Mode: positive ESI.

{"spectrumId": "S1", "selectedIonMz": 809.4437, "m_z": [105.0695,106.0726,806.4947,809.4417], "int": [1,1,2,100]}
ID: Tentative composition C44H66NaO12+. This ion alone may not settle the call. Retention 12.3 min.

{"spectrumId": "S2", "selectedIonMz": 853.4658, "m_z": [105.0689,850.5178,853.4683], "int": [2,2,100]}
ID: Tentative composition C46H70NaO13+. This ion alone may not settle the call. Retention 12.3 min.

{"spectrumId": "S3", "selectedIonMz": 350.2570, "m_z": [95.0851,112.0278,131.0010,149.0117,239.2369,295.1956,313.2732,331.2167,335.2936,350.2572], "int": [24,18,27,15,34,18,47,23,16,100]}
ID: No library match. No formula scored well. Fragments with one fitting formula: 95.0851 C7H11+. Retention 14.7 min.

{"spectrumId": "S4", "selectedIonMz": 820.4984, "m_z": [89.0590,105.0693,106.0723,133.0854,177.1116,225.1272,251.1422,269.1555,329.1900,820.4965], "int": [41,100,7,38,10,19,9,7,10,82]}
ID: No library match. No formula scored well. Fragments with one fitting formula: 133.0854 C6H13O3+, 105.0693 C8H9+, 89.0590 C4H9O2+. Retention 13.9 min.

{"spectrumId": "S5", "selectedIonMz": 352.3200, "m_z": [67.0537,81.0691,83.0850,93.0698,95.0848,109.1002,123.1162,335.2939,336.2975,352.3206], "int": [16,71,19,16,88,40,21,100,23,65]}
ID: Tentatively the lipid FA 22:3 (C22H38O2, [M+NH4]+). (p = 0.53). Retention 14.3 min.
Annotated peaks: 352.3206 C22H42NO2+ (precursor) | 335.2939 C22H39O2+ (NH3 lost) | 123.1162 C9H15+ | 109.1002 C8H13+ | 95.0848 C7H11+ | 93.0698 C7H9+ | 83.0850 C6H11+ | 81.0691 C6H9+ | 67.0537 C5H7+

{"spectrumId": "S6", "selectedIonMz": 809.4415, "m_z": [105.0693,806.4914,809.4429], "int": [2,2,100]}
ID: Tentative composition C44H66NaO12+. This ion alone may not settle the call. Retention 12.4 min.

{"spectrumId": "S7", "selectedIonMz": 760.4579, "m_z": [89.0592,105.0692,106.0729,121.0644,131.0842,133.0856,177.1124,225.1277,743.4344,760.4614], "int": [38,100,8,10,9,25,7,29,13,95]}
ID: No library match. No formula scored well. Fragments with one fitting formula: 133.0856 C6H13O3+, 121.0644 C8H9O+, 105.0692 C8H9+, 89.0592 C4H9O2+. Retention 12.4 min.

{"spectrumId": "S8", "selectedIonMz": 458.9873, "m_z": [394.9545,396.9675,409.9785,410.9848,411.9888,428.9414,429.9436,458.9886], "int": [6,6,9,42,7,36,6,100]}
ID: Reads as inorganic or metal-containing ion. (p = 0.65). Retention 13.0 min.

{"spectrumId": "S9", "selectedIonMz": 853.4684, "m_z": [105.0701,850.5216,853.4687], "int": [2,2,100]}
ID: Tentative composition C46H70NaO13+. This ion alone may not settle the call. Retention 12.3 min.

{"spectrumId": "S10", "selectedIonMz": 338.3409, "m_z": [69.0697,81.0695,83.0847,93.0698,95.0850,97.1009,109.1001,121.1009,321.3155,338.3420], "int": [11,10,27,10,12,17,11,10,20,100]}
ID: Ion C22H44NO+, likely [M+H]+ of C22H43NO; structure open. (p = 0.94). Retention 19.6 min.
Annotated peaks: 338.3420 C22H44NO+ (precursor) | 121.1009 C9H13+ | 109.1001 C8H13+ | 97.1009 C7H13+ | 95.0850 C7H11+ | 93.0698 C7H9+ | 83.0847 C6H11+ | 81.0695 C6H9+ | 69.0697 C5H9+

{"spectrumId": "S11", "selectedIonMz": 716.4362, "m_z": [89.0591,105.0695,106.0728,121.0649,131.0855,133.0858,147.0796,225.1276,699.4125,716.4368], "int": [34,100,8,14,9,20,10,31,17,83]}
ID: Tentative composition C40H62NO10+. (p = 0.57). Retention 12.4 min.
Annotated peaks: 716.4368 C40H62NO10+ (precursor) | 147.0796 C10H11O+ | 131.0855 C10H11+ | 121.0649 C8H9O+ | 105.0695 C8H9+

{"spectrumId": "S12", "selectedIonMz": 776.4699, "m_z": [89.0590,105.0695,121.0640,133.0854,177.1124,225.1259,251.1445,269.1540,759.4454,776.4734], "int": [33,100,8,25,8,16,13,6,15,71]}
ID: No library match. No formula scored well. Fragments with one fitting formula: 133.0854 C6H13O3+, 121.0640 C8H9O+, 105.0695 C8H9+, 89.0590 C4H9O2+. Retention 13.9 min.

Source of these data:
Species: Burkholderia cenocepacia
Acquired on: impact II
Run details: method: positive mode, impact II; extract: C18 SPE; genotype: wild type; medium: M9 minimal medium; strain: J2315
Dataset: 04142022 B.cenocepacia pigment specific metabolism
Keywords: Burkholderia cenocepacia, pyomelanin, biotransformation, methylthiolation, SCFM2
